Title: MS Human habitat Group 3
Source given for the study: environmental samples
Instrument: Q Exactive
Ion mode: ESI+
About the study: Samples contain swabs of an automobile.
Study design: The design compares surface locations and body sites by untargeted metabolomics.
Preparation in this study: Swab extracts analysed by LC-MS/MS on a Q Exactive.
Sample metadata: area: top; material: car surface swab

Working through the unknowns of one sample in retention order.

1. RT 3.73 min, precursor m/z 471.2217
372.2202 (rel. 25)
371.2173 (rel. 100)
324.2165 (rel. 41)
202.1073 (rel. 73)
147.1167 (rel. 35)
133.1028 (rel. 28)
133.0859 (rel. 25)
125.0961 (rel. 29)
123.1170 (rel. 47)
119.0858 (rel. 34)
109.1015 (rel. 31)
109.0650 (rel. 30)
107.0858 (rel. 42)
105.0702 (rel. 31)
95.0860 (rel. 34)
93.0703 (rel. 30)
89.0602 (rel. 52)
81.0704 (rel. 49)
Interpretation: Neutral losses: C12H20O10 to 147.1167. By mass alone: 147.1167 C11H15+, 125.0961 C8H13O+, 123.1170 C9H15+, 119.0858 C9H11+, 109.1015 C8H13+, 109.0650 C7H9O+, 107.0858 C8H11+, 105.0702 C8H9+, 95.0860 C7H11+, 93.0703 C7H9+, 89.0602 C4H9O2+, 81.0704 C6H9+. Commonly read as 89.0602 (polyethylene glycol unit), though other structures fit.

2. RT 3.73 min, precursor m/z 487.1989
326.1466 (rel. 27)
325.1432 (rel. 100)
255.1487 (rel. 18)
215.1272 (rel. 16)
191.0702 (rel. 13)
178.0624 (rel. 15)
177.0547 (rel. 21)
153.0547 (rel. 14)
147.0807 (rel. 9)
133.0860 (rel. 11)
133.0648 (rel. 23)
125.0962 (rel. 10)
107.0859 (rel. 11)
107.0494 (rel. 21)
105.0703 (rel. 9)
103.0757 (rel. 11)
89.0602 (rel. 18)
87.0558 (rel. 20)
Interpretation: By mass alone: 153.0547 C8H9O3+, 125.0962 C8H13O+, 107.0859 C8H11+, 107.0494 C7H7O+, 105.0703 C8H9+, 103.0757 C5H11O2+, 89.0602 C4H9O2+, 87.0558 C3H7N2O+. Commonly read as 89.0602 (polyethylene glycol unit), though other structures fit.

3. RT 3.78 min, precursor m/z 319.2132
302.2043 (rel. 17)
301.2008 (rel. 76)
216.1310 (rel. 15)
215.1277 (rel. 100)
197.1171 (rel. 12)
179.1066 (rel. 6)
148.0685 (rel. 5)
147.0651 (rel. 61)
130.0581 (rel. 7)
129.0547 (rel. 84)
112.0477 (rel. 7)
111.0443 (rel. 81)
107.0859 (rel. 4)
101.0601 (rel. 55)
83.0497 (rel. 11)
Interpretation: By mass alone: 129.0547 C6H9O3+, 111.0443 C6H7O2+, 101.0601 C5H9O2+, 83.0497 C5H7O+.

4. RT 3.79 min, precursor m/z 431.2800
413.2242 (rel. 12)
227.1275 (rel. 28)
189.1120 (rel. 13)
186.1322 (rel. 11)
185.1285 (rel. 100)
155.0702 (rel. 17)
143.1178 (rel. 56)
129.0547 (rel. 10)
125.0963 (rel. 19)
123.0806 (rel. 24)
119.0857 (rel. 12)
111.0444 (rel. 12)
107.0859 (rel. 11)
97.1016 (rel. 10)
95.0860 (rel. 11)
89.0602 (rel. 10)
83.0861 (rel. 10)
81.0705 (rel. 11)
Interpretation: By mass alone: 155.0702 C8H11O3+, 143.1178 C7H15N2O+, 129.0547 C6H9O3+, 125.0963 C8H13O+, 119.0857 C9H11+, 111.0444 C6H7O2+, 107.0859 C8H11+, 97.1016 C7H13+, 95.0860 C7H11+, 89.0602 C4H9O2+, 83.0861 C6H11+, 81.0705 C6H9+.

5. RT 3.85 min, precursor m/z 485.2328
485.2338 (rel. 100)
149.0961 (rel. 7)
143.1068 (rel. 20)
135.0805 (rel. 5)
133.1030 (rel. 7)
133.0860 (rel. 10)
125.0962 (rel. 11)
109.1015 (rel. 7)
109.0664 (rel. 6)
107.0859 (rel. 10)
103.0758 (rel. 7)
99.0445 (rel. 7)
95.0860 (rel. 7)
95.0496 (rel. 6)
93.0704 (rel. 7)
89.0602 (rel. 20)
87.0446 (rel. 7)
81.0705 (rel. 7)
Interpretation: By mass alone: 149.0961 C10H13O+, 143.1068 C8H15O2+, 125.0962 C8H13O+, 109.1015 C8H13+, 107.0859 C8H11+, 103.0758 C5H11O2+, 99.0445 C5H7O2+, 95.0860 C7H11+, 95.0496 C6H7O+, 93.0704 C7H9+, 89.0602 C4H9O2+, 87.0446 C4H7O2+, 81.0705 C6H9+. Commonly read as 89.0602 (polyethylene glycol unit), though other structures fit.

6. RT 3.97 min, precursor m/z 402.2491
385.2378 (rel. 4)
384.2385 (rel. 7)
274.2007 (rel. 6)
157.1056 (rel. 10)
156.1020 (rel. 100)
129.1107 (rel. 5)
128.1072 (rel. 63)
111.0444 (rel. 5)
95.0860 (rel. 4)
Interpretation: Tentative composition C20H36NO7+.
Peak formulas, by exact mass: 95.0860 = C7H11+; 111.0444 = C6H7O2+; 128.1072 = C7H14NO+; 156.1020 = C8H14NO2+; 384.2385 = C20H34NO6+ (loss of H2O)

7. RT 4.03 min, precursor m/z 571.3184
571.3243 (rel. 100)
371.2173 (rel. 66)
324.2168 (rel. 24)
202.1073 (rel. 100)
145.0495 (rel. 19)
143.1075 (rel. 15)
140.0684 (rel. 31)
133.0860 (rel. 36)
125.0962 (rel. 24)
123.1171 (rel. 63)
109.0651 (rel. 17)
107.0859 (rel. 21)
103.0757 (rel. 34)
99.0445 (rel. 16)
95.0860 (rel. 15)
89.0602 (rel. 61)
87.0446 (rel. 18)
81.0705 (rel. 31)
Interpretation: By mass alone: 143.1075 C8H15O2+, 125.0962 C8H13O+, 123.1171 C9H15+, 109.0651 C7H9O+, 107.0859 C8H11+, 103.0757 C5H11O2+, 99.0445 C5H7O2+, 95.0860 C7H11+, 89.0602 C4H9O2+, 87.0446 C4H7O2+, 81.0705 C6H9+. Commonly read as 89.0602 (polyethylene glycol unit), though other structures fit.

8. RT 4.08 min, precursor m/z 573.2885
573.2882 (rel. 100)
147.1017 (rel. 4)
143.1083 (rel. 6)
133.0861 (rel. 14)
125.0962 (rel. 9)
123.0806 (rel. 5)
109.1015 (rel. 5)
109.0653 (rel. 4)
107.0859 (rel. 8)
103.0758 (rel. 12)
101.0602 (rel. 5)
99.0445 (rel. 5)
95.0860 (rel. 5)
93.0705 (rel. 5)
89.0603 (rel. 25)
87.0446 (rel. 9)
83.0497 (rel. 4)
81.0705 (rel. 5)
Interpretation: Tentative formulas, best first: C28H45O12+ 0.21; C26H46NaO12+ 0.09. By mass alone: 147.1017 C7H15O3+, 125.0962 C8H13O+, 109.1015 C8H13+, 109.0653 C7H9O+, 107.0859 C8H11+, 103.0758 C5H11O2+, 101.0602 C5H9O2+, 99.0445 C5H7O2+, 95.0860 C7H11+, 93.0705 C7H9+, 89.0603 C4H9O2+, 87.0446 C4H7O2+, 83.0497 C5H7O+, 81.0705 C6H9+. Commonly read as 89.0603 (polyethylene glycol unit), though other structures fit.

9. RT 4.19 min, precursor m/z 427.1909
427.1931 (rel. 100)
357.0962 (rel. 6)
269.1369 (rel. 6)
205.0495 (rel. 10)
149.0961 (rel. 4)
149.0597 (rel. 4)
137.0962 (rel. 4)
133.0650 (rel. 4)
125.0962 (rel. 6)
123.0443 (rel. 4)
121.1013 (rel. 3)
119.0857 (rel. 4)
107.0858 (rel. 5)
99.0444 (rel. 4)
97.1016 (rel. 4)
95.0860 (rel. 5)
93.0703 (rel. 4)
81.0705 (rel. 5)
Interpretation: By mass alone: 149.0961 C10H13O+, 137.0962 C9H13O+, 125.0962 C8H13O+, 123.0443 C7H7O2+, 121.1013 C9H13+, 119.0857 C9H11+, 107.0858 C8H11+, 99.0444 C5H7O2+, 97.1016 C7H13+, 95.0860 C7H11+, 93.0703 C7H9+, 81.0705 C6H9+.

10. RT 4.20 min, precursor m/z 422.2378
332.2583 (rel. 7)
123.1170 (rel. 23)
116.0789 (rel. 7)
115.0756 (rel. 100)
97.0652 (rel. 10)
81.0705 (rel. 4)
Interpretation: Tentative composition C19H36NO9+.
Peak formulas, by exact mass: 81.0705 = C6H9+; 97.0652 = C6H9O+; 115.0756 = C6H11O2+; 123.1170 = C9H15+

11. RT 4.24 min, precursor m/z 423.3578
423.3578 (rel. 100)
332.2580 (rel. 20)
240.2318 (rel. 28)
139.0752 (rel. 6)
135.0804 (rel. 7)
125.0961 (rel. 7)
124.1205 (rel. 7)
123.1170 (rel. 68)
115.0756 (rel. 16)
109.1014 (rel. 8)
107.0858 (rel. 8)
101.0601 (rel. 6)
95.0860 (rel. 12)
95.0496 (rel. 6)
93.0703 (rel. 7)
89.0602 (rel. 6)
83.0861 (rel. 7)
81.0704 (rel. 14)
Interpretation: Tentative composition C25H47N2O3+.
Peak formulas, by exact mass: 81.0704 = C6H9+; 83.0861 = C6H11+; 93.0703 = C7H9+; 95.0496 = C6H7O+; 95.0860 = C7H11+; 101.0601 = C5H9O2+; 107.0858 = C8H11+; 109.1014 = C8H13+; 115.0756 = C6H11O2+; 123.1170 = C9H15+; 125.0961 = C8H13O+; 139.0752 = C8H11O2+; 240.2318 = C15H30NO+; 423.3578 = C25H47N2O3+ precursor

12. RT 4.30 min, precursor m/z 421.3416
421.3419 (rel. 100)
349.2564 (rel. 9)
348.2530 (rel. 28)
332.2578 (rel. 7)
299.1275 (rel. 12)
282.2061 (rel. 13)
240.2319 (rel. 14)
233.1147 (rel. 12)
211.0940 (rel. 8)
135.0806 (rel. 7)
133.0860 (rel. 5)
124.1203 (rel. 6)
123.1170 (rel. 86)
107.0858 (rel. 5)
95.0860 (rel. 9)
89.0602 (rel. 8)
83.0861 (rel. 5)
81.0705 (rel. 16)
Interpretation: Tentative formulas, best first: C25H45N2O3+ 0.47. By mass alone: 123.1170 C9H15+, 107.0858 C8H11+, 95.0860 C7H11+, 89.0602 C4H9O2+, 83.0861 C6H11+, 81.0705 C6H9+.

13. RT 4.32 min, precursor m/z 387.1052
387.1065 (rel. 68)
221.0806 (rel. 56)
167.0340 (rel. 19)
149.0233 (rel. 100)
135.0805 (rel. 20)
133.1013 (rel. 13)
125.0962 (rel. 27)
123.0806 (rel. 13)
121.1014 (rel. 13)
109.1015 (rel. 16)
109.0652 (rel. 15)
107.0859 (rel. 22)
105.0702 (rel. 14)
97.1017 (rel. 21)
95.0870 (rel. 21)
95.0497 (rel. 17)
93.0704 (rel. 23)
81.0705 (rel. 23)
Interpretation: Tentative formulas, best first: C13H24O11P+ 0.70. Top candidate: [M+H]+ of C13H23O11P. If C13H24O11P+: assigned ions: 221.0806 C12H13O4+, 167.0340 C8H7O4+, 149.0233 C8H5O3+, 125.0962 C8H13O+, 121.1014 C9H13+, 109.1015 C8H13+, 109.0652 C7H9O+, 107.0859 C8H11+, 105.0702 C8H9+, 97.1017 C7H13+, 95.0497 C6H7O+, 93.0704 C7H9+, 81.0705 C6H9+.

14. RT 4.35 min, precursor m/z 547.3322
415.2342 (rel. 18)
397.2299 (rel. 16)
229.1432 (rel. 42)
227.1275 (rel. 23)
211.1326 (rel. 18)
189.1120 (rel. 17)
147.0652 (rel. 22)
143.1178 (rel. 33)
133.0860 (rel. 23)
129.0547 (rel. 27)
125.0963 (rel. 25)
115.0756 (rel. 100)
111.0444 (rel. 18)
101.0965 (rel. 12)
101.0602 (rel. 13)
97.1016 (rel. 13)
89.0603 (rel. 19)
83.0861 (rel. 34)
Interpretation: [M+H]+ of C24H50O13, probably dodecaethylene glycol, OCCOCCOCCOCCOCCOCCOCCOCCOCCOCCOCCOCCO.
Peak formulas, by exact mass: 83.0861 = C6H11+; 89.0603 = C4H9O2+; 97.1016 = C7H13+; 101.0602 = C5H9O2+; 101.0965 = C6H13O+; 111.0444 = C6H7O2+; 115.0756 = C6H11O2+; 125.0963 = C8H13O+; 129.0547 = C6H9O3+; 147.0652 = C6H11O4+; 189.1120 = C9H17O4+; 211.1326 = C12H19O3+; 227.1275 = C12H19O4+; 229.1432 = C12H21O4+; 415.2342 = C21H35O8+
Structure candidates for C24H50O13 [M+H]+, most likely first: dodecaethylene glycol, OCCOCCOCCOCCOCCOCCOCCOCCOCCOCCOCCOCCO, p=0.83; something else, p=0.17

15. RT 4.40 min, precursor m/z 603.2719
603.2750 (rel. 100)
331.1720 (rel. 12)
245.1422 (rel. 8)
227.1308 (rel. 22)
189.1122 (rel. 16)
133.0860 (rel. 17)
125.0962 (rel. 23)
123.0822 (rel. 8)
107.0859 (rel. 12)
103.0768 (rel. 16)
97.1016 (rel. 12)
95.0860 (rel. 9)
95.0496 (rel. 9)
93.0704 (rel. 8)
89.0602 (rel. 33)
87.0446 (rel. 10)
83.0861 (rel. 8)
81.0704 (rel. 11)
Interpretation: By mass alone: 125.0962 C8H13O+, 107.0859 C8H11+, 97.1016 C7H13+, 95.0860 C7H11+, 95.0496 C6H7O+, 93.0704 C7H9+, 89.0602 C4H9O2+, 87.0446 C4H7O2+, 83.0861 C6H11+, 81.0704 C6H9+. Commonly read as 89.0602 (polyethylene glycol unit), though other structures fit.
